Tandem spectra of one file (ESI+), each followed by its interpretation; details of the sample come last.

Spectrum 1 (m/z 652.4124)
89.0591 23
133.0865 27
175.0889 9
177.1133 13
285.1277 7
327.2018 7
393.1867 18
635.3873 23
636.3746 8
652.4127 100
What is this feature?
Losses from the precursor: NH3 to 635.3873. By mass alone: 89.0591 C4H9O2+. Retention time: 187 s.

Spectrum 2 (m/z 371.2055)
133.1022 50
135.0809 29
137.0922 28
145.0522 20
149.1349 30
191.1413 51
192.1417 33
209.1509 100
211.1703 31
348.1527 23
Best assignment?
The ion is C19H31O7+. Some main peaks are unassigned, so the spectrum may be mixed. Retention time: 187 s.

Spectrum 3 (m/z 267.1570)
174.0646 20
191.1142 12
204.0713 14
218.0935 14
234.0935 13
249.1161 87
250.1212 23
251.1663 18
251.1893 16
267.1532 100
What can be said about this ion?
Unassigned. Retention time: 181 s.

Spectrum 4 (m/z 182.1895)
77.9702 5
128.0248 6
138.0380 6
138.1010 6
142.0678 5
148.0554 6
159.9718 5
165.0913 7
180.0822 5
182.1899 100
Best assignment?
Best ion formula, uncertain: C12H24N+. Retention time: 180 s.

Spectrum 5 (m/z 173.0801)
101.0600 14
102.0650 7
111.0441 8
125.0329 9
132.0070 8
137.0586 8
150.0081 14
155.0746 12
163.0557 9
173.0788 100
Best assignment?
Losses from the precursor: 2 H2O to 137.0586. By mass alone: 102.0650 C3H8N3O+, 101.0600 C5H9O2+. Retention time: 166 s.

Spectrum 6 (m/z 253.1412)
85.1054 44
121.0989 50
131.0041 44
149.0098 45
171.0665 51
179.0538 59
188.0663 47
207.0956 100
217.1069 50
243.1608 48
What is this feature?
Losses from the precursor: C5H8O4 to 121.0989. Retention time: 191 s.

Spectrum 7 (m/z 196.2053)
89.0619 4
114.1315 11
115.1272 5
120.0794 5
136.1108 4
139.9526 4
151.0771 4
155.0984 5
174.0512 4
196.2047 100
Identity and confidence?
Best ion formula, uncertain: C13H26N+. A better scan would help confirm this. Retention time: 174 s.

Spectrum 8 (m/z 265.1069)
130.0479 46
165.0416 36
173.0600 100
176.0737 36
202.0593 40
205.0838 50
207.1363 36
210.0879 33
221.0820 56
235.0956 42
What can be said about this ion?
Best ion formula, uncertain: C14H17O5+. Some main peaks are unassigned, so the spectrum may be mixed. Retention time: 190 s.

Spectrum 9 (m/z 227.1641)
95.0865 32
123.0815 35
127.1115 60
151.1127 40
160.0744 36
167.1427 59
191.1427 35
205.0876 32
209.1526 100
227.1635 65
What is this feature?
The ion is C13H23O3+. Retention time: 181 s.

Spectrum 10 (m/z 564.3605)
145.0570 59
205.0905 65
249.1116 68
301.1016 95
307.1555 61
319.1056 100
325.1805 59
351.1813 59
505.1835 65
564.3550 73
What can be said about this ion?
Best ion formula, uncertain: C24H54NO13+. A better scan would help confirm this. Retention time: 182 s.

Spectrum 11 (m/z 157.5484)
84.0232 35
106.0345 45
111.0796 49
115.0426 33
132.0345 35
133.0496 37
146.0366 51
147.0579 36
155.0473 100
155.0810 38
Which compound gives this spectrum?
Unknown. Retention time: 166 s.

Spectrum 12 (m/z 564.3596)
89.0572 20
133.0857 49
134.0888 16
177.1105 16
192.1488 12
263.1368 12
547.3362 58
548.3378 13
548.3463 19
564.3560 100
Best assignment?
Best ion formula, uncertain: C24H54NO13+. A better scan would help confirm this. Retention time: 178 s.

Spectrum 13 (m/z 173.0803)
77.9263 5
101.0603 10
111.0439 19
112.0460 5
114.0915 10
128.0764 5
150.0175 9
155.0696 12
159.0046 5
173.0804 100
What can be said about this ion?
Likely formula C8H12O4 ([M+H]+, ion C8H13O4+). Retention time: 174 s.

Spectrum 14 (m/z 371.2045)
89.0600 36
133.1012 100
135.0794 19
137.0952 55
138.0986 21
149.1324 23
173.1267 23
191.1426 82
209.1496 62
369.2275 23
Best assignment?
The ion is C19H31O7+. Some main peaks are unassigned, so the spectrum may be mixed. Retention time: 189 s.

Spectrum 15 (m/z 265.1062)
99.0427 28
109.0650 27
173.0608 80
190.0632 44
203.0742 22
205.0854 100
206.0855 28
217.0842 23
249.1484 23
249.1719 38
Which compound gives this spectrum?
Best ion formula, uncertain: C14H17O5+. Retention time: 191 s.

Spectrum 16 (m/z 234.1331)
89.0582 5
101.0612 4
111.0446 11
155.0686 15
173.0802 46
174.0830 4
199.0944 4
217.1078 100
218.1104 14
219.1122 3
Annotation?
Likely formula C10H16O5 ([M+NH4]+, ion C10H20NO5+). A better scan would help confirm this. Retention time: 167 s.
Fragment ions: 111.0446: C6H7O2+; 173.0802: C8H13O4+ loss of C2H7NO; 217.1078: C10H17O5+ loss of NH3
Possible structures for C10H16O5 [M+NH4]+ (probability): Lactone G (AA-DEG), O=C1CCCCC(=O)OCCOCCO1 25%; other 75%

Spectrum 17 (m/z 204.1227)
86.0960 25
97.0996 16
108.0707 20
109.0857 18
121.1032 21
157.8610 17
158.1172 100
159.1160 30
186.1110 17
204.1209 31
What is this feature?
The ion is C9H18NO4+. Some main peaks are unassigned, so the spectrum may be mixed. Retention time: 166 s.

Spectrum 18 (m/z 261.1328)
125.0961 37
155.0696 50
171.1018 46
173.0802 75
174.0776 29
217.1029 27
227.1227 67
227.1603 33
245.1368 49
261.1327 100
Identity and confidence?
By mass alone: 171.1018 C9H15O3+. Retention time: 184 s.

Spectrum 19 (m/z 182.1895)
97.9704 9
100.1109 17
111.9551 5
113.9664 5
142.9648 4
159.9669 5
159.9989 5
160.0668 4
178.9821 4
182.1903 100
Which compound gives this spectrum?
Best ion formula, uncertain: C12H24N+. Retention time: 176 s.

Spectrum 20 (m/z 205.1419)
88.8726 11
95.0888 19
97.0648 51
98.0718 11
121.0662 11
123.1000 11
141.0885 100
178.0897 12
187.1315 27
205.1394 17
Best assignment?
The ion is C10H21O4+. A better scan would help confirm this. Some main peaks are unassigned, so the spectrum may be mixed. Retention time: 170 s.

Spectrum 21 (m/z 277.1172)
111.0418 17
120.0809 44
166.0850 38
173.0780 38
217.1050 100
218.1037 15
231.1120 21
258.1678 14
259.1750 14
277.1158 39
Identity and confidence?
Likely formula C14H16N2O4 ([M+H]+, ion C14H17N2O4+). Some main peaks are unassigned, so the spectrum may be mixed. Retention time: 165 s.

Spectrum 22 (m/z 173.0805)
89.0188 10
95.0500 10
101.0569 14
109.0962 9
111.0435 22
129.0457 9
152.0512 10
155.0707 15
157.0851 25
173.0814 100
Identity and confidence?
The ion is C8H13O4+. Possibly formed in the source. Retention time: 167 s.

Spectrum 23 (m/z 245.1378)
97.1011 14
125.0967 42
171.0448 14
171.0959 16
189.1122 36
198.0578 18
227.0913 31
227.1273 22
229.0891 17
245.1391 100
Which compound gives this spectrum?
Best ion formula, uncertain: C12H21O5+. A better scan would help confirm this. Retention time: 187 s.

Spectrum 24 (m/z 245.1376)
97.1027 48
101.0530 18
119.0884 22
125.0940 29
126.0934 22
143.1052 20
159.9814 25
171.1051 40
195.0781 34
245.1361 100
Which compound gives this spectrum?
Best ion formula, uncertain: C12H21O5+. Some main peaks are unassigned, so the spectrum may be mixed. Retention time: 183 s.

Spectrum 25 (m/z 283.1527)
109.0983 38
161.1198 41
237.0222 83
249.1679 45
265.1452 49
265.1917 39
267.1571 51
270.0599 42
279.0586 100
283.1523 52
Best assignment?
Best ion formula, uncertain: C15H23O5+. Some main peaks are unassigned, so the spectrum may be mixed. Retention time: 179 s.

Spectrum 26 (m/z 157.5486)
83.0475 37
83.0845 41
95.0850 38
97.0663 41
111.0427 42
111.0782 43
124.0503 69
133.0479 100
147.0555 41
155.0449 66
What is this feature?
No confident match or formula. Retention time: 169 s.

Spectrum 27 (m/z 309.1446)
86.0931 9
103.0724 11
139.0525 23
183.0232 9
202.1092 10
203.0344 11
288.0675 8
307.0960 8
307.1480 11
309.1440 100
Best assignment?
Best ion formula, uncertain: C15H21N2O5+. This spectrum alone may not be enough to confirm it. Retention time: 176 s.

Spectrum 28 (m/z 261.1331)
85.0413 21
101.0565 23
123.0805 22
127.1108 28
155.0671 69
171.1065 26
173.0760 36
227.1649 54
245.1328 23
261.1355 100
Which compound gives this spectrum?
By mass alone: 123.0805 C8H11O+. Retention time: 183 s.

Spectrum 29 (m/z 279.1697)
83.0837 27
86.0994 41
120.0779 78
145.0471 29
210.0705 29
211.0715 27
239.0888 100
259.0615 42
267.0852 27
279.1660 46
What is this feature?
Best ion formula, uncertain: C15H23N2O3+. Some main peaks are unassigned, so the spectrum may be mixed. Retention time: 169 s.

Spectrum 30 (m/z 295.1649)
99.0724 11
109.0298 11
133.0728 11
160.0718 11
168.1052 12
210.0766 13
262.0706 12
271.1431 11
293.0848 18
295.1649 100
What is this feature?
Best ion formula, uncertain: C15H23N2O4+. This spectrum alone may not be enough to confirm it. Retention time: 180 s.

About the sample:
Organism or sample type: Homo sapiens
Mass spectrometer: maXis
Study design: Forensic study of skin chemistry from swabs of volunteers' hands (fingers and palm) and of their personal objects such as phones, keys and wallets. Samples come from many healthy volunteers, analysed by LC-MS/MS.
Sample metadata: clinical group: healthy; method: C18 reverse phase, ESI positive, maXis Impact HD; material: skin swab, pinky finger; extract: ethanol-water (1:1)
Project: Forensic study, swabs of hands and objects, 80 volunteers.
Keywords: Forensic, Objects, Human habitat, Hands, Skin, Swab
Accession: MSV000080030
